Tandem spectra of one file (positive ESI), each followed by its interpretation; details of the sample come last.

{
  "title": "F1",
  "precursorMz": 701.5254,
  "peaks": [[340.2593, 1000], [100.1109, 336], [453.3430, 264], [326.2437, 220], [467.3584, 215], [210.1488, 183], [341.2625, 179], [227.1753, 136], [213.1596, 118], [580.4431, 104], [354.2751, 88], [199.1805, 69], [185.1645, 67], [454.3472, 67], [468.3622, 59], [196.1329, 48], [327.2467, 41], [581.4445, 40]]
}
[M+H]+ of C39H68N6O5; probably Rhabdopeptide 700.5, CNC(C(=O)N(C)C(CC(C)C)C(=O)N(C)C(C(=O)N(C)C(C(=O)N(C)C(C(=O)NCCc1ccccc1)C(C)C)C(C)C)C(C)C)C(C)C or a near isomer. Class: Carboxylic acids and derivatives. Estimated probability 0.72. Observed at 8.5 min.
Peaks:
m/z 100.1109 C6H14N+
m/z 185.1645 C10H21N2O+
m/z 196.1329 C11H18NO2+
m/z 199.1805 C11H23N2O+
m/z 210.1488 C12H20NO2+
m/z 213.1596 C11H21N2O2+
m/z 227.1753 C12H23N2O2+

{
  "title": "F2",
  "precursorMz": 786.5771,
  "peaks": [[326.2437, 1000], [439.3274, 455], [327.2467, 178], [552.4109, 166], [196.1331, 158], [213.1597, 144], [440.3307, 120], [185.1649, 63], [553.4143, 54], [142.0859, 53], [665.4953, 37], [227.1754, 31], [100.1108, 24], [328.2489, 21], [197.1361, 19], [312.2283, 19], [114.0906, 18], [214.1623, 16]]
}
Tentatively CNC(C(=O)NC(C(=O)N(C)C(C(=O)N(C)C(C(=O)N(C)C(C(=O)N(C)C(C(=O)NCCc1ccccc1)C(C)C)C(C)C)C(C)C)C(C)C)C(C)C)C(C)C or a related isomer (C43H75N7O6, [M+H]+). Estimated probability 0.51. Observed at 8.6 min.
Structure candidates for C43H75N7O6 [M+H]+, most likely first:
CNC(C(=O)NC(C(=O)N(C)C(C(=O)N(C)C(C(=O)N(C)C(C(=O)N(C)C(C(=O)NCCc1ccccc1)C(C)C)C(C)C)C(C)C)C(C)C)C(C)C)C(C)C, p=33%
CC(C)C(N)C(=O)N(C)C(C(=O)N(C)C(C(=O)N(C)C(C(=O)N(C)C(C(=O)N(C)C(C(=O)NCCc1ccccc1)C(C)C)C(C)C)C(C)C)C(C)C)C(C)C (in silico), p=4%
not listed, p=63%
Peaks:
m/z 142.0859 C7H12NO2+
m/z 185.1649 C10H21N2O+
m/z 196.1331 C11H18NO2+
m/z 213.1597 C11H21N2O2+

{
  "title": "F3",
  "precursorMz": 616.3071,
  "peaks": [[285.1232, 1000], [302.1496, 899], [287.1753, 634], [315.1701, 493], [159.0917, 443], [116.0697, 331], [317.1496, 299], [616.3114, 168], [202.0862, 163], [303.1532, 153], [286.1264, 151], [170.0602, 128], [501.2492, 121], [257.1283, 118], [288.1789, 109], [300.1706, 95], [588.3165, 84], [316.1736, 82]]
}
Ion C34H42N5O6+, likely [M+H]+ of C34H41N5O6; structure open. Class: Peptidomimetics. Estimated probability 0.83. Observed at 8.6 min.
Peaks:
m/z 116.0697 C5H10NO2+
m/z 159.0917 C10H11N2+
m/z 170.0602 C11H8NO+
m/z 202.0862 C12H12NO2+
m/z 501.2492 C29H33N4O4+
m/z 588.3165 C33H42N5O5+ (loss of CO)
m/z 616.3114 C34H42N5O6+ precursor

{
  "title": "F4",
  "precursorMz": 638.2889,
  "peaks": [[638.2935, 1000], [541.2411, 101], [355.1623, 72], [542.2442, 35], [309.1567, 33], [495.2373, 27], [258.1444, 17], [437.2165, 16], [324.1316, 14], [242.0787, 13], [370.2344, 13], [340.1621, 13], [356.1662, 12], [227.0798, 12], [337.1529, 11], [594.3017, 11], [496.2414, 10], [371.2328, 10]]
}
Ion formula probably C34H41N5NaO6+. Estimated probability 0.61. Observed at 8.6 min.
Peaks:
m/z 594.3017 C33H41N5NaO4+ (loss of CO2)
m/z 638.2935 C34H41N5NaO6+ precursor

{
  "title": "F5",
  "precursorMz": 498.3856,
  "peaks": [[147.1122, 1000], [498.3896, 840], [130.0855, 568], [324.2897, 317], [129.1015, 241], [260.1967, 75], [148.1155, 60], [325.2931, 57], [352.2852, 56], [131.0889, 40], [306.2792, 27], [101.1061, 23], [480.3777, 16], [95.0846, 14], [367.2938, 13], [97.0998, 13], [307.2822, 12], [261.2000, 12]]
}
Ion C27H52N3O5+, likely [M+H]+ of C27H51N3O5; structure open. Estimated probability 0.81. Observed at 8.7 min.
Peaks:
m/z 130.0855 C6H12NO2+
m/z 147.1122 C6H15N2O2+
m/z 324.2897 C20H38NO2+
m/z 498.3896 C27H52N3O5+ precursor

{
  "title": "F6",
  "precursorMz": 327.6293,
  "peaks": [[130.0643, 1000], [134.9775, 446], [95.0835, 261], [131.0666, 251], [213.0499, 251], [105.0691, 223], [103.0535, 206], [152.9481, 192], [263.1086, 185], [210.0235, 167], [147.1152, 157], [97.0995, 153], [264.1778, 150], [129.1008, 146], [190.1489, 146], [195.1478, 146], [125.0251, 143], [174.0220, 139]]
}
Fragments with one fitting formula: 97.0995 C7H13+. Observed at 8.7 min.

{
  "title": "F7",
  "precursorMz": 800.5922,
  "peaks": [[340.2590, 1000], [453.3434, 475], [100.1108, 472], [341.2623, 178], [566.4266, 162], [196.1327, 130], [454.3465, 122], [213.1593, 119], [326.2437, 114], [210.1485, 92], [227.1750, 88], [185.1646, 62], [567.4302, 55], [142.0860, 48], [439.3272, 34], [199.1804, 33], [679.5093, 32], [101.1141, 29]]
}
Ion C44H78N7O6+, likely [M+H]+ of C44H77N7O6; structure open. Estimated probability 0.76. Observed at 8.7 min.
Structure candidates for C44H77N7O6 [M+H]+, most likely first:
Rhabdopeptide 5, CNC(CC(C)C)C(=O)N(C)C(C(=O)NC(C(=O)N(C)C(C(=O)N(C)C(C(=O)N(C)C(C(=O)NCCc1ccccc1)C(C)C)C(C)C)C(C)C)C(C)C)C(C)C, p=15%
CNC(CC(C)C)C(=O)NC(C(=O)N(C)C(C(=O)N(C)C(C(=O)N(C)C(C(=O)N(C)C(C(=O)NCCc1ccccc1)C(C)C)C(C)C)C(C)C)C(C)C)C(C)C, p=5%
CC(C)C(NC(=O)C(C(C)C)N(C)C)C(=O)N(C)C(C(=O)N(C)C(C(=O)N(C)C(C(=O)N(C)C(C(=O)NCCc1ccccc1)C(C)C)C(C)C)C(C)C)C(C)C (in silico), p=5%
not listed, p=75%
Peaks:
m/z 100.1108 C6H14N+
m/z 142.0860 C7H12NO2+
m/z 185.1646 C10H21N2O+
m/z 196.1327 C11H18NO2+
m/z 210.1485 C12H20NO2+
m/z 213.1593 C11H21N2O2+
m/z 227.1750 C12H23N2O2+

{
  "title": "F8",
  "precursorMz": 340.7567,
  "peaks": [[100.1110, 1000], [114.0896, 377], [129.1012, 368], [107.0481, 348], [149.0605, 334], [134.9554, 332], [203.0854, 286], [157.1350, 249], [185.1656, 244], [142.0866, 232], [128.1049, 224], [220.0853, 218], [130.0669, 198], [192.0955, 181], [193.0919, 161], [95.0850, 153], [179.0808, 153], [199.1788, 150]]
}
Fragments with one fitting formula: 100.1110 C6H14N+. Observed at 8.7 min.

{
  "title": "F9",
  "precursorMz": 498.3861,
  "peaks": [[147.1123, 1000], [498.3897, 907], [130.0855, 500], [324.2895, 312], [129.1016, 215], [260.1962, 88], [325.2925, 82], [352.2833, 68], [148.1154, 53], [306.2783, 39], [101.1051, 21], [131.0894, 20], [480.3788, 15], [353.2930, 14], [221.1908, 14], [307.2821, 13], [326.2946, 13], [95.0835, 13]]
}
Ion C27H52N3O5+, likely [M+H]+ of C27H51N3O5; structure open. Estimated probability 0.81. Observed at 8.9 min.
Peaks:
m/z 130.0855 C6H12NO2+
m/z 147.1123 C6H15N2O2+
m/z 260.1962 C12H26N3O3+
m/z 324.2895 C20H38NO2+
m/z 352.2833 C21H38NO3+
m/z 498.3897 C27H52N3O5+ precursor

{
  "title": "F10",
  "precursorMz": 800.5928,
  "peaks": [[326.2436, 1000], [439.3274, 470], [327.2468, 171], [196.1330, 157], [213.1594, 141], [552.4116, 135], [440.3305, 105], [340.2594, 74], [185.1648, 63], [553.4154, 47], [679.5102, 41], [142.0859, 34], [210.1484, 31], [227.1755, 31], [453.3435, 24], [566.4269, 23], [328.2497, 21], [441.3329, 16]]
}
Ion C44H78N7O6+, likely [M+H]+ of C44H77N7O6; structure open. Class: Carboxylic acids and derivatives. Estimated probability 0.78. Observed at 8.9 min.
Structure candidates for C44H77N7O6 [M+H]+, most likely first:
CNC(C(=O)NC(C(=O)N(C)C(C(=O)N(C)C(C(=O)N(C)C(C(=O)N(C)C(CC(C)C)C(=O)NCCc1ccccc1)C(C)C)C(C)C)C(C)C)C(C)C)C(C)C (in silico), p=12%
Rhabdopeptide 5, CNC(CC(C)C)C(=O)N(C)C(C(=O)NC(C(=O)N(C)C(C(=O)N(C)C(C(=O)N(C)C(C(=O)NCCc1ccccc1)C(C)C)C(C)C)C(C)C)C(C)C)C(C)C, p=6%
not listed, p=82%
Peaks:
m/z 185.1648 C10H21N2O+
m/z 196.1330 C11H18NO2+
m/z 213.1594 C11H21N2O2+

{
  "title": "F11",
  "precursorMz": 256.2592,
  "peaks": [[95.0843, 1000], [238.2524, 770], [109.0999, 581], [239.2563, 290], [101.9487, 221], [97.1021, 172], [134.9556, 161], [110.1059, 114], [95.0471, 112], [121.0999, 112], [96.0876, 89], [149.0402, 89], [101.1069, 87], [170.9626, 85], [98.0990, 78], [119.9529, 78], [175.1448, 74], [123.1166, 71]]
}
Ion formula probably C16H34NO+. This ion alone may not settle the call. Estimated probability 0.60. Observed at 8.9 min.
Peaks:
m/z 95.0843 C7H11+
m/z 97.1021 C7H13+
m/z 109.0999 C8H13+
m/z 121.0999 C9H13+
m/z 123.1166 C9H15+
m/z 238.2524 C16H32N+ (loss of H2O)

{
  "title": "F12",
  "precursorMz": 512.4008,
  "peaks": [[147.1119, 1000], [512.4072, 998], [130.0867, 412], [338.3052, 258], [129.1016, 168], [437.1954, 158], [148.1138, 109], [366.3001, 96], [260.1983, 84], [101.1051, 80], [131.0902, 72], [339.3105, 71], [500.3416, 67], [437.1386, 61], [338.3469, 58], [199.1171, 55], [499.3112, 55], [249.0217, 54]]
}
Ion C28H54N3O5+, likely [M+H]+ of C28H53N3O5; structure open. Estimated probability 0.77. Observed at 9.2 min.
Peaks:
m/z 101.1051 C5H13N2+
m/z 130.0867 C6H12NO2+
m/z 147.1119 C6H15N2O2+
m/z 338.3052 C21H40NO2+
m/z 366.3001 C22H40NO3+
m/z 512.4072 C28H54N3O5+ precursor

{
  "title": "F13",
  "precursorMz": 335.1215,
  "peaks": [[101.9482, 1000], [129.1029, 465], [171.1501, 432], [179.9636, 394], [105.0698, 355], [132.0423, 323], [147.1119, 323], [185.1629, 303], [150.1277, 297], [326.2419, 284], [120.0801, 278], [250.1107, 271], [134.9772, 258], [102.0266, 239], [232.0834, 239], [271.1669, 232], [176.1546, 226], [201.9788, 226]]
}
Precursor loses C8H13NO5 to 132.0423. Fragments with one fitting formula: 150.1277 C10H16N+. Observed at 9.2 min.

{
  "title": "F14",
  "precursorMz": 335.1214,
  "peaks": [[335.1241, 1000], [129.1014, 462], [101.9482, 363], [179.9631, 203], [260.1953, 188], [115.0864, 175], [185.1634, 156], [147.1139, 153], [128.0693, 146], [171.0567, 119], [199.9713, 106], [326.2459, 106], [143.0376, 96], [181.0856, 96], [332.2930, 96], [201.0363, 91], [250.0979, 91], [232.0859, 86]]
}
Ion formula probably C16H19N2O6+. A better scan would help confirm this. Observed at 9.3 min.

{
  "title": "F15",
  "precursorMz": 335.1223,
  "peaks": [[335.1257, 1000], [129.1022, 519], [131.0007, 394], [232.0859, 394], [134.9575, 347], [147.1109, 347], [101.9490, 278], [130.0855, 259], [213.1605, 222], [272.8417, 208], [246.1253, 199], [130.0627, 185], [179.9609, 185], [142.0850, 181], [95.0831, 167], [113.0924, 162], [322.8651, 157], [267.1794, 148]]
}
Ion formula probably C16H19N2O6+. A better scan would help confirm this. Observed at 9.4 min.

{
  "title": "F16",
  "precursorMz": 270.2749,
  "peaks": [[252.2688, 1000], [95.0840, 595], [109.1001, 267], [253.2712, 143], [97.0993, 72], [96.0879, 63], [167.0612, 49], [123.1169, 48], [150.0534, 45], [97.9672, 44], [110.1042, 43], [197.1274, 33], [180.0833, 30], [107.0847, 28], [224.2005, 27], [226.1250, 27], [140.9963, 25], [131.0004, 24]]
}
Ion formula probably C17H36NO+. A better scan would help confirm this. Estimated probability 0.77. Observed at 9.4 min.
Peaks:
m/z 95.0840 C7H11+
m/z 97.0993 C7H13+
m/z 109.1001 C8H13+
m/z 123.1169 C9H15+
m/z 252.2688 C17H34N+ (loss of H2O)

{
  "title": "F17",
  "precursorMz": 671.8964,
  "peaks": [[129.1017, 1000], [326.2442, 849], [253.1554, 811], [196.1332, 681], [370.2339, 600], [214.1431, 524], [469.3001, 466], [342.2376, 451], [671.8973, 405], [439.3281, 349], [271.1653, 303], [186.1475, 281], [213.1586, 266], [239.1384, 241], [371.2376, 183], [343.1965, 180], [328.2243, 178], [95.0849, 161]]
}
Unassigned. Observed at 9.4 min.

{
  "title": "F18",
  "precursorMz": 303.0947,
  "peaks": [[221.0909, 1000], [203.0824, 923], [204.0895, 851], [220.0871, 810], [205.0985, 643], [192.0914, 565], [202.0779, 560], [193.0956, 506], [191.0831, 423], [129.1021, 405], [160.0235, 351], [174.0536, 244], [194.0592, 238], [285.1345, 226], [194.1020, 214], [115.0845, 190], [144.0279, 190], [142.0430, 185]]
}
Precursor loses C5H7NO3 to 174.0536. Fragments with one fitting formula: 115.0845 C5H11N2O+. Observed at 9.5 min.

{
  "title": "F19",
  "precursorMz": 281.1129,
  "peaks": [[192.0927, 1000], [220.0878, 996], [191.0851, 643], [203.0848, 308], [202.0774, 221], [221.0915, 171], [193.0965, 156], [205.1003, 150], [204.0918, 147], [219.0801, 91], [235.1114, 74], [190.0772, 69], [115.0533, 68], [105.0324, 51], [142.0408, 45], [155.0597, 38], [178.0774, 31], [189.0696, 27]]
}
[M+H]+ of C18H16O3, probably xenofuranone, COC1=C(c2ccccc2)C(Cc2ccccc2)OC1=O. A better scan would help confirm this. Estimated probability 0.71. Observed at 9.5 min.
Structure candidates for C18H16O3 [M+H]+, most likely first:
xenofuranone, COC1=C(c2ccccc2)C(Cc2ccccc2)OC1=O, p=71%
2-methoxy-5,5-diphenylpenta-2,4-dienoic acid, COC(=CC=C(c1ccccc1)c1ccccc1)C(=O)O, p=3%
not listed, p=26%
Peaks:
m/z 105.0324 C7H5O+
m/z 115.0533 C9H7+
m/z 191.0851 C15H11+ (loss of C3H6O3)
m/z 203.0848 C16H11+ (loss of C2H6O3)
m/z 205.1003 C16H13+ (loss of C2H4O3)
m/z 219.0801 C16H11O+ (loss of C2H6O2)
m/z 235.1114 C17H15O+ (loss of CH2O2)

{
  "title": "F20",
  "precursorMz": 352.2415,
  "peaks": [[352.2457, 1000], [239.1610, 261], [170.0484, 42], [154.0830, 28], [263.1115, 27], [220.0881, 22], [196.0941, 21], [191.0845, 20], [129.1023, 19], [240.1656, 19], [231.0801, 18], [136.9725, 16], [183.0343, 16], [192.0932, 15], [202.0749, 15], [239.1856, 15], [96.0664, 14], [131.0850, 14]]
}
Ion C18H35NNaO4+, likely [M+Na]+ of C18H35NO4; structure open. Class: Carboxylic acids and derivatives. This ion alone may not settle the call. Estimated probability 0.78. Observed at 9.7 min.
Peaks:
m/z 131.0850 C10H11+
m/z 154.0830 C6H13NNaO2+
m/z 196.0941 C8H15NNaO3+
m/z 352.2457 C18H35NNaO4+ precursor

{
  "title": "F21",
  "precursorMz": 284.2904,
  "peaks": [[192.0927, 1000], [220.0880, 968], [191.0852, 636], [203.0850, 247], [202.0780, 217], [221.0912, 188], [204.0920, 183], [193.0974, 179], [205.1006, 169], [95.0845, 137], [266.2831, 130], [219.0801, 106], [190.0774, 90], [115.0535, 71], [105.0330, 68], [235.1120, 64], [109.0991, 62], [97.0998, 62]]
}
Ion formula probably C18H38NO+. A better scan would help confirm this. Much of the strong signal is not assigned to this ion. Observed at 9.9 min.

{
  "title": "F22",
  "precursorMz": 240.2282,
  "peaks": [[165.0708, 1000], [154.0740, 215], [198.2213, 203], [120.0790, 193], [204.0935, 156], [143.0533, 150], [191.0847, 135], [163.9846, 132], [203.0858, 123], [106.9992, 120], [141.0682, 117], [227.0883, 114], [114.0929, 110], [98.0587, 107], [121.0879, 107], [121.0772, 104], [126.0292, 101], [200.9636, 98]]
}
Ion formula probably C15H30NO+. A better scan would help confirm this. Much of the strong signal is not assigned to this ion. Observed at 9.9 min.

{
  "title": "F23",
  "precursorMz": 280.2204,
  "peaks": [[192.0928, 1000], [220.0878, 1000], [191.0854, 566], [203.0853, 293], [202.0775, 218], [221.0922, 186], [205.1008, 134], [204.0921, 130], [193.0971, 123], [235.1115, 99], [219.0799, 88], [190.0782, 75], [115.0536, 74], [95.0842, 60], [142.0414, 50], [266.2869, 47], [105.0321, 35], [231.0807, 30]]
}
Ion formula probably C15H31NNaO2+. This ion alone may not settle the call. Much of the strong signal is not assigned to this ion. Observed at 10.0 min.

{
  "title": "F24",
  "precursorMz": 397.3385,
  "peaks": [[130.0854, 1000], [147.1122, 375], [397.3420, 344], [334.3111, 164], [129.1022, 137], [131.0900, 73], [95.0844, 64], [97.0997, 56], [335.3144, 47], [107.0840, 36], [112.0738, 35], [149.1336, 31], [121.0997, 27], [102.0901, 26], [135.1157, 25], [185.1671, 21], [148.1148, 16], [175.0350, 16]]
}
Tentatively the lipid FA 17:1 amide of lysine (C23H44N2O3, [M+H]+). Estimated probability 0.59. Observed at 10.0 min.
Peaks:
m/z 95.0844 C7H11+
m/z 97.0997 C7H13+
m/z 130.0854 C6H12NO2+
m/z 147.1122 C6H15N2O2+
m/z 334.3111 C22H40NO+ (loss of CH5NO2)
m/z 397.3420 C23H45N2O3+ precursor

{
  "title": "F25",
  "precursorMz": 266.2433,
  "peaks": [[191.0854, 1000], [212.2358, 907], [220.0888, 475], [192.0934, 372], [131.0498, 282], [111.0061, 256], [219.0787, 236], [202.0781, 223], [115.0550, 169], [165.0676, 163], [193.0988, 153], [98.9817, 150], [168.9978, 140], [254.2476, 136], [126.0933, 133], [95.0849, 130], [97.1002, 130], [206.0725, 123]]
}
Ion formula probably C17H32NO+. A better scan would help confirm this. Much of the strong signal is not assigned to this ion. Observed at 10.4 min.

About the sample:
Source: Photorhabdus or Xenorhabdus
MS platform: impact
Preparation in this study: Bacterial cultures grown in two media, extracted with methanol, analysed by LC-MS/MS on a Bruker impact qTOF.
Extract: methanol
Method: Bruker impact qTOF LC-MS/MS
Material: bacterial culture extract
Dataset: PhotoXeno Thai screen
